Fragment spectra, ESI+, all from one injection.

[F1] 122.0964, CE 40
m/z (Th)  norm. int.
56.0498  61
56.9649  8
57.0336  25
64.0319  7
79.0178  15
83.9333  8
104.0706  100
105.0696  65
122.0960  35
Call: Ion formula C8H12N+; adduct and structure open. The spectrum may be mixed. Observed at 11 s.

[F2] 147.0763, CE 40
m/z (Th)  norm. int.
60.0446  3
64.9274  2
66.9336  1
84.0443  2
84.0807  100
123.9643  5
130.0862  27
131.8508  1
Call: Ion formula C5H11N2O3+; adduct and structure open. The spectrum may be mixed. Observed at 11 s.

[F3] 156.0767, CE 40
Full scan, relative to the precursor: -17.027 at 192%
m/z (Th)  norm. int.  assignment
59.0606  36  C2H7N2+
60.0640  38
110.0714  100  C5H8N3+
114.0660  58  C4H8N3O+
114.0916  19
115.0695  26
Call: [M+H]+ of C6H9N3O2; best candidate, uncertain: histidine, NC(Cc1c[nH]cn1)C(=O)O. (p = 0.52). Observed at 15 s.
Chance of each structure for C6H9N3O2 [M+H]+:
- histidine, NC(Cc1c[nH]cn1)C(=O)O: 52%
- something else: 48%

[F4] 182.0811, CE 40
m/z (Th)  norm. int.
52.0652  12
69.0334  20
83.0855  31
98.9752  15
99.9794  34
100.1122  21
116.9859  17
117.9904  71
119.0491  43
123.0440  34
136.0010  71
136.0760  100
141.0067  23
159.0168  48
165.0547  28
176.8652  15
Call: Ion formula probably C9H12NO3+. This spectrum alone may not be enough to confirm it. The spectrum may be mixed. Observed at 21 s.

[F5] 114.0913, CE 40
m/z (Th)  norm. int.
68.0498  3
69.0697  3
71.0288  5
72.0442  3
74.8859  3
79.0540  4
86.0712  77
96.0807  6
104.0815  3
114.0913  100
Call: Ion formula C6H12NO+; adduct and structure open. Another ion of the same compound would help confirm this. The spectrum may be mixed. Observed at 23 s.

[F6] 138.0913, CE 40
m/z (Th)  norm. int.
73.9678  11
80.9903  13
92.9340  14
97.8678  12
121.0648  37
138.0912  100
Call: Ion formula C8H12NO+; adduct and structure open. The spectrum may be mixed. Observed at 27 s.

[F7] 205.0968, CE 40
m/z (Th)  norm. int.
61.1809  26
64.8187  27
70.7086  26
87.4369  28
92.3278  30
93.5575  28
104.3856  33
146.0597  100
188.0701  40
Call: Ion C11H13N2O2+, likely [M+H]+ of C11H12N2O2; structure open. Much of the strong signal is not assigned to this ion. Observed at 31 s.

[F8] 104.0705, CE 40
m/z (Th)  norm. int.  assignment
58.0653  25  C3H8N+
60.0810  71  C3H10N+
61.0106  4
69.0335  26  C4H5O+
86.0599  26  C4H8NO+
87.0439  100  C4H7O2+
104.0708  8  precursor
Call: Ion C4H10NO2+, likely [M+H]+ of C4H9NO2; structure open. (p = 0.88) The spectrum may be mixed. Observed at 33 s.
Chance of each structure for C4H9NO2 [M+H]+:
- gamma-Aminobutyric acid, NCCCC(=O)O: 29%
- 3-Aminobutanoic acid, CC(N)CC(=O)O: 4%
- something else: 67%

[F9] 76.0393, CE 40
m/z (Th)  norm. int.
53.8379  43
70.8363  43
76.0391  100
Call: Ion formula C2H6NO2+; adduct and structure open. This scan alone may not settle the call. Observed at 43 s.

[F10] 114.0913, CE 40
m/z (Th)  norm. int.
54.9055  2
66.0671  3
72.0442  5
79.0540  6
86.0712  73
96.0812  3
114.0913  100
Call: Ion formula probably C6H12NO+. May be an in-source fragment. The spectrum may be mixed. Observed at 45 s.

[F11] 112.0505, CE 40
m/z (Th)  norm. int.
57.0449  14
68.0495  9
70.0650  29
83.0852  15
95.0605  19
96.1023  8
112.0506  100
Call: Ion C4H6N3O+, likely [M+H]+ of C4H5N3O; structure open. The spectrum may be mixed. Observed at 49 s.

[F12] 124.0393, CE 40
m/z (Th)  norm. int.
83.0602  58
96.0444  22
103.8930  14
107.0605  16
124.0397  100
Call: Ion formula probably C6H6NO2+. The spectrum may be mixed. Observed at 49 s.

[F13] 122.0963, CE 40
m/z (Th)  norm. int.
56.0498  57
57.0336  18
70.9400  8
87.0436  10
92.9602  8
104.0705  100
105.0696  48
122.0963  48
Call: Ion formula C8H12N+; adduct and structure open. The spectrum may be mixed. Observed at 49 s.

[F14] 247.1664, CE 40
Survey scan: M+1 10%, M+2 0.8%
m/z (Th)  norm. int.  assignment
83.0604  3
107.0604  2
124.0869  100  C6H10N3+
148.0867  7  C8H10N3+
165.1132  3
189.1135  1
Call: Ion formula probably C12H19N6+. (p = 0.74). Observed at 57 s.

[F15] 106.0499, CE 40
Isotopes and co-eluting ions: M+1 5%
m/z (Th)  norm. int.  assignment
60.0446  100  C2H6NO+
70.0652  3
88.0392  15  C3H6NO2+
88.0756  4
106.0497  6  precursor
Call: Tentatively SERINE, NC(CO)C(=O)O or a related isomer (C3H7NO3, [M+H]+). Likely class: Carboxylic acids and derivatives. (p = 0.67). Observed at 59 s.
Chance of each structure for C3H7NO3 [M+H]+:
- SERINE, NC(CO)C(=O)O: 42%
- something else: 58%

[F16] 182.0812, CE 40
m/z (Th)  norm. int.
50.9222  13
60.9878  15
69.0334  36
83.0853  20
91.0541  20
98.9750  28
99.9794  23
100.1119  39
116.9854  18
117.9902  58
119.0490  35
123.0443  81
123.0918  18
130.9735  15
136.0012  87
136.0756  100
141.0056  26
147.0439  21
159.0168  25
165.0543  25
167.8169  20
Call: Ion formula probably C9H12NO3+. This spectrum alone may not be enough to confirm it. The spectrum may be mixed. Observed at 59 s.

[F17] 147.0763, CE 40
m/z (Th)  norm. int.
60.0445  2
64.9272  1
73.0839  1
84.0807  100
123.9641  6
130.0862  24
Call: Ion formula C5H11N2O3+; adduct and structure open. The spectrum may be mixed. Observed at 61 s.

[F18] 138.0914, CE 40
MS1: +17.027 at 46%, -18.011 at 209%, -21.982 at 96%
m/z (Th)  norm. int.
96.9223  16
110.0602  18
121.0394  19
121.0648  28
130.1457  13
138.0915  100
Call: Ion C8H12NO+, likely [M+H]+ of C8H11NO; structure open. Observed at 69 s.

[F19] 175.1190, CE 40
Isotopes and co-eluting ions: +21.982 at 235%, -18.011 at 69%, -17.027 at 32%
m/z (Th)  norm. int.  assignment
60.0558  44
70.0652  100  C4H8N+
88.0211  56
98.9188  45
116.0703  83  C5H10NO2+
130.0317  66
Call: [M+H]+ of C6H14N4O2; best candidate, uncertain: Arginine, NC(N)=NCCCC(N)C(=O)O. Likely class: Carboxylic acids and derivatives. (p = 0.66). Observed at 77 s.
Chance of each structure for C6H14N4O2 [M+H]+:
- Arginine, NC(N)=NCCCC(N)C(=O)O: 66%
- something else: 34%

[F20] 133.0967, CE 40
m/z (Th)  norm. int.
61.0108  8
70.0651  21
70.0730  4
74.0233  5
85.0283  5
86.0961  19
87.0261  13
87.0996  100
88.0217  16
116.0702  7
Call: Ion formula C5H13N2O2+; adduct and structure open. Much of the strong signal is not assigned to this ion. The spectrum may be mixed. Observed at 81 s.

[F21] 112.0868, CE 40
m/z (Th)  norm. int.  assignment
57.0449  18  C2H5N2+
70.0651  54  C4H8N+
83.0854  28
84.0310  13
95.0602  30  C5H7N2+
112.0869  100  precursor
Call: Ion C5H10N3+, likely [M+H]+ of C5H9N3; structure open. (p = 0.78) The spectrum may be mixed. Observed at 89 s.

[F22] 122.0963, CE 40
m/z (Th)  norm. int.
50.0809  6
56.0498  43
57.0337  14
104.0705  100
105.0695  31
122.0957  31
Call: Ion formula C8H12N+; adduct and structure open. The spectrum may be mixed. Observed at 91 s.

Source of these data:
Source given for the study: Homo sapiens
Acquired on: Thermo Q Exactive Plus Orbitrap
Sample: material: Brain; chromatography: HILIC; Water''s Xbridge amide (100 x 3mm, 3.5 um)
Title: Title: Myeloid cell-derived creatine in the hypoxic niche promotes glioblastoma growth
